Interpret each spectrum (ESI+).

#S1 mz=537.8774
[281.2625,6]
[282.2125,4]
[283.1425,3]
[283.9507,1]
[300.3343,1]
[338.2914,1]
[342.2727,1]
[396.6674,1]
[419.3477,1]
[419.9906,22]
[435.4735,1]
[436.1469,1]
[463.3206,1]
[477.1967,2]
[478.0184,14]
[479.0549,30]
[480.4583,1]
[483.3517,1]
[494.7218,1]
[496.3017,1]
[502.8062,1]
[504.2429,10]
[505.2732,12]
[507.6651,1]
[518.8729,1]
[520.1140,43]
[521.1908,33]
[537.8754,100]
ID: Likely inorganic or metal-containing ion. This scan alone may not settle the call. Eluted at 73.8 min.

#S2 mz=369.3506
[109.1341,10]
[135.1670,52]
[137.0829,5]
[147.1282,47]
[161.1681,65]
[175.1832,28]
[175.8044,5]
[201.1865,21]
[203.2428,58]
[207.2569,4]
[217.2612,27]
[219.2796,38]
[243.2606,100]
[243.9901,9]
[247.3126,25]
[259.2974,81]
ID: Ion formula C27H45+; adduct and structure open. This scan alone may not settle the call. Some main peaks are unassigned, so the spectrum may be mixed. Eluted at 73.9 min.

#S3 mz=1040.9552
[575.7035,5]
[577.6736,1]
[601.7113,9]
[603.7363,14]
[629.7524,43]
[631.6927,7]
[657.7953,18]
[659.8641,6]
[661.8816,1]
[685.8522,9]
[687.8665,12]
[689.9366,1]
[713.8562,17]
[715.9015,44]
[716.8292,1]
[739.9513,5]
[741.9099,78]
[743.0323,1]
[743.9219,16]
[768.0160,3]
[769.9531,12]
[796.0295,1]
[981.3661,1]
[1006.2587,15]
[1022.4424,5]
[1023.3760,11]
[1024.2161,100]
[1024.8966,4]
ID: Ion formula probably C67H126NO6+. Eluted at 73.9 min.

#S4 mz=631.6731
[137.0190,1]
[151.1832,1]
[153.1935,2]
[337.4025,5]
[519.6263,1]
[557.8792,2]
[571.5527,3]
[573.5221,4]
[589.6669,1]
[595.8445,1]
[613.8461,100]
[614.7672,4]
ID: Ion formula C44H87O+; adduct and structure open. This scan alone may not settle the call. Some main peaks are unassigned, so the spectrum may be mixed. Eluted at 73.9 min.

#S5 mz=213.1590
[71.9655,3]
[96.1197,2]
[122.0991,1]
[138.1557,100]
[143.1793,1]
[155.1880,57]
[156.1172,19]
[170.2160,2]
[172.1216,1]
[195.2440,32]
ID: Ion formula probably C11H21N2O2+. This scan alone may not settle the call. Some main peaks are unassigned, so the spectrum may be mixed. Eluted at 74.0 min.

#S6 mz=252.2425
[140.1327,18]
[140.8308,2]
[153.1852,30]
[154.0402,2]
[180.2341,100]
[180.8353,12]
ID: Ion formula C15H30N3+; adduct and structure open. This scan alone may not settle the call. Some main peaks are unassigned, so the spectrum may be mixed. Eluted at 74.0 min.

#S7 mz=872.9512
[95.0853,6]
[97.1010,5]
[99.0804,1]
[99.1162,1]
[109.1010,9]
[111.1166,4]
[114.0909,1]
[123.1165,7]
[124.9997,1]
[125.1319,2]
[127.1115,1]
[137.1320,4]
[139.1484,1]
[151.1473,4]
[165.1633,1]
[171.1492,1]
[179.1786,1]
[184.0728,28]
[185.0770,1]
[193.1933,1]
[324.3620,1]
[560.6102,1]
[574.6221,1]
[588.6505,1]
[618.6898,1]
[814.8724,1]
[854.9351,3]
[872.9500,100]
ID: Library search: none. No confident formula. Fragments with one fitting formula: 151.1473 C11H19+, 137.1320 C10H17+, 125.1319 C9H17+, 123.1165 C9H15+, 111.1166 C8H15+, 109.1010 C8H13+, 97.1010 C7H13+, 95.0853 C7H11+. Eluted at 74.1 min.

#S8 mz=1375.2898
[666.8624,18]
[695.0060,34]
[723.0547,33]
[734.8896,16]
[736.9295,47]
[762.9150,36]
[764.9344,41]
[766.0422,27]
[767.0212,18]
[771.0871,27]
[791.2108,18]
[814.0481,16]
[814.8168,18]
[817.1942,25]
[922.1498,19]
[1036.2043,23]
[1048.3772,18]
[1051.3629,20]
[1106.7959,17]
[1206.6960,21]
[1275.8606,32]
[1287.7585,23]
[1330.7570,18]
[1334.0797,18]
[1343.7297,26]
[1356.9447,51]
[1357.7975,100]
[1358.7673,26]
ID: Ion formula probably C94H168NO4+. Another ion of the same compound would help confirm this. Eluted at 74.2 min.

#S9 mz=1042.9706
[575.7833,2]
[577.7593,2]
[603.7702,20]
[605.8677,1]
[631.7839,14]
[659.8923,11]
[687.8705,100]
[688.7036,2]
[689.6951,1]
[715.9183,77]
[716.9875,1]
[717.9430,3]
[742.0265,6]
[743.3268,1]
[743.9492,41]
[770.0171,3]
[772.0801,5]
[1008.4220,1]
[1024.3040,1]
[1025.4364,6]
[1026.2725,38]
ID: Ion formula probably C67H128NO6+. Eluted at 74.3 min.

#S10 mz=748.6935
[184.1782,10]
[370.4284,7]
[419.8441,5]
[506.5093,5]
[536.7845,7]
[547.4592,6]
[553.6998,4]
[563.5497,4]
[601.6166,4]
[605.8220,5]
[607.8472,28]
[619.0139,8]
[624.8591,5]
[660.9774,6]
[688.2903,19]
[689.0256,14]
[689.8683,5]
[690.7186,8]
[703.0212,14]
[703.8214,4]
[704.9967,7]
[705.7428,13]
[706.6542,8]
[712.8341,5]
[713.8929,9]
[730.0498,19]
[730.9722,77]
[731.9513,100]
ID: Ion formula probably C51H90NO2+. Eluted at 74.3 min.

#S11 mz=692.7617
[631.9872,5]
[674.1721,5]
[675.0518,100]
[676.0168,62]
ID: Likely inorganic or metal-containing ion. This scan alone may not settle the call. Eluted at 74.5 min.

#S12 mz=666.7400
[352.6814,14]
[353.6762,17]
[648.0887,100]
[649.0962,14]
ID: Likely inorganic or metal-containing ion. This scan alone may not settle the call. Eluted at 74.7 min.

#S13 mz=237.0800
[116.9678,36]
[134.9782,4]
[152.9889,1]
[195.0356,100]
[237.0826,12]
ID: Reads as calcium adduct ion (CaC8H21O3S+). Eluted at 74.7 min.

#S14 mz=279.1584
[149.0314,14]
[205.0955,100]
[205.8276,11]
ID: Ion formula probably C16H23O4+. This scan alone may not settle the call. Some main peaks are unassigned, so the spectrum may be mixed. Eluted at 74.8 min.

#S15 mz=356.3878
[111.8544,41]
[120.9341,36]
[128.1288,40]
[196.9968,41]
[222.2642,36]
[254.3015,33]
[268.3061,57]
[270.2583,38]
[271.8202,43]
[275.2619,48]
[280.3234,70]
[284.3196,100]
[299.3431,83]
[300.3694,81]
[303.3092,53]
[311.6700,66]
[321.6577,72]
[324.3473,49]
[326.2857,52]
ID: Ion formula probably C23H50NO+. This scan alone may not settle the call. Some main peaks are unassigned, so the spectrum may be mixed. Eluted at 74.8 min.

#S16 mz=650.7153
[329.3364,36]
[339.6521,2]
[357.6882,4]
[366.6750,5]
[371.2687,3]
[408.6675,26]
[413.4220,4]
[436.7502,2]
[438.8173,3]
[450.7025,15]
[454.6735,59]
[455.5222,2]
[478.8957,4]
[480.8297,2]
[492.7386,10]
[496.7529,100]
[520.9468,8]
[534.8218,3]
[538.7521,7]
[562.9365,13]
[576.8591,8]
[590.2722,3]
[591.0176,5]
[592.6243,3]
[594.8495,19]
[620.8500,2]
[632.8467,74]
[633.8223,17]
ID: Ion formula C44H92NO+; adduct and structure open. This scan alone may not settle the call. Eluted at 74.8 min.

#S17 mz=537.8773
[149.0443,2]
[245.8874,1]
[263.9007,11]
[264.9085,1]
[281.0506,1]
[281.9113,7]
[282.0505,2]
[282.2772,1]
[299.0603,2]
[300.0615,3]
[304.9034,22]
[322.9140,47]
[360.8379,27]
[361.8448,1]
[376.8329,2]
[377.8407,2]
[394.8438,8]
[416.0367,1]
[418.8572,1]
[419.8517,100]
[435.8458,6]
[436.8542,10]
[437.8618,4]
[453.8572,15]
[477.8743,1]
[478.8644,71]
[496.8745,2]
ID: Likely inorganic or metal-containing ion. Eluted at 74.8 min.

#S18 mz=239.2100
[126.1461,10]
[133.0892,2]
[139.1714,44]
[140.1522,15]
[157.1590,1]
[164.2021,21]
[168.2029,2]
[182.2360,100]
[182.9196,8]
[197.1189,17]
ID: Ion formula C14H27N2O+; adduct and structure open. This scan alone may not settle the call. Some main peaks are unassigned, so the spectrum may be mixed. Eluted at 75.0 min.

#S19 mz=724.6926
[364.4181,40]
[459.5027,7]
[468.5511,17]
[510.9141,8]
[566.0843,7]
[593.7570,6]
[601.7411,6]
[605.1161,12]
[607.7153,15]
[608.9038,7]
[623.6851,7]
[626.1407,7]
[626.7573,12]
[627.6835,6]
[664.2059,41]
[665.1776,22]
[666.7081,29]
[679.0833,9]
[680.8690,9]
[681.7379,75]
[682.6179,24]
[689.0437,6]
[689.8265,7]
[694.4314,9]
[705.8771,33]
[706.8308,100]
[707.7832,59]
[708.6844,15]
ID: Ion formula probably C49H90NO2+. This scan alone may not settle the call. Eluted at 75.0 min.

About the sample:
Source: Homo sapiens
Instrument: LTQ Orbitrap Velos
Study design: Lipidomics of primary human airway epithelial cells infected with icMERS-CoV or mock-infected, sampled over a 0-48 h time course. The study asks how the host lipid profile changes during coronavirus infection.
Treatment: icMERS-CoV infection
Method: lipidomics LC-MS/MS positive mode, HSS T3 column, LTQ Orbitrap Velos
Material: primary human airway epithelial cells
Time: 36 h
Data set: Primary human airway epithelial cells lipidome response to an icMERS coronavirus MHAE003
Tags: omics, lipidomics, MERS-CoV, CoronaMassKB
